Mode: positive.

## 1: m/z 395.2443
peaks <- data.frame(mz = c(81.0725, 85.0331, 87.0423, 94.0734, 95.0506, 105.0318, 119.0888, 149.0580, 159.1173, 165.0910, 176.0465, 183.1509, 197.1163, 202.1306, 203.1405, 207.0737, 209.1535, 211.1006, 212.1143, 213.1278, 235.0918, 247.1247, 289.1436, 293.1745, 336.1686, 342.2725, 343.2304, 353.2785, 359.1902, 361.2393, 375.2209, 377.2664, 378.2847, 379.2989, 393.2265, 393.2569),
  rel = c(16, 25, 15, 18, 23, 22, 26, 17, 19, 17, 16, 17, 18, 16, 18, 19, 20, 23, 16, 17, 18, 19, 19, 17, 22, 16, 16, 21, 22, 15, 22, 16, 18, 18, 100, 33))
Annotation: By mass alone: 159.1173 C12H15+. No formula scored well. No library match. Eluted at 301 s.

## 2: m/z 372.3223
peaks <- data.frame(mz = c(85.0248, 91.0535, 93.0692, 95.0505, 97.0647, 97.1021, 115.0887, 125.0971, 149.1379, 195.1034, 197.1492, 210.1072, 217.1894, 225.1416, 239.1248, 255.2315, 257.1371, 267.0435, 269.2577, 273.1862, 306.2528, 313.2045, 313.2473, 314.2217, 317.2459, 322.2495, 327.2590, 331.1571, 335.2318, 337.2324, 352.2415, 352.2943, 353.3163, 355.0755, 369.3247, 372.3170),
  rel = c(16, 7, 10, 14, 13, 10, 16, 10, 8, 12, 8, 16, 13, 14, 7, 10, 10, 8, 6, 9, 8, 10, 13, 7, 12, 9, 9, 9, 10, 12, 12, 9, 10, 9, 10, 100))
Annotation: Mass differences fit C3H9N to 313.2473. By mass alone: 125.0971 C8H13O+, 97.1021 C7H13+. No formula scored well. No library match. Eluted at 333 s.

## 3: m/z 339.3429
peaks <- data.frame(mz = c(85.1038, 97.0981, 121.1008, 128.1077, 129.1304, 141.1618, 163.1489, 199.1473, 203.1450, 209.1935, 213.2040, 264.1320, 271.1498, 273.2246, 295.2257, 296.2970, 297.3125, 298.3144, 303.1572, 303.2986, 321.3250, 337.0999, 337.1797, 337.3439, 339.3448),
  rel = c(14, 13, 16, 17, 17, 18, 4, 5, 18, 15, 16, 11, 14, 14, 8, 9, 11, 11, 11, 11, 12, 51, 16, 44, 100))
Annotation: By mass alone: 128.1077 C7H14NO+, 121.1008 C9H13+. No formula scored well. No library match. Eluted at 523 s.

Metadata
Species: Homo sapiens
MS platform: maXis
Study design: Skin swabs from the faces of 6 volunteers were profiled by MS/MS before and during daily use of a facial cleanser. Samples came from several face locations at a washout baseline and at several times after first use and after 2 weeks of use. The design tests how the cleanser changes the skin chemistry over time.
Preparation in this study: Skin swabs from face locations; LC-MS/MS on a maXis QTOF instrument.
Material: facial skin swab
Time: day 1, 4 hours after first use
Treatment: Colgate facial cleanser
Title: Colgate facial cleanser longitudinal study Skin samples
Keywords: Facial cleanser, skin, temporal
Repository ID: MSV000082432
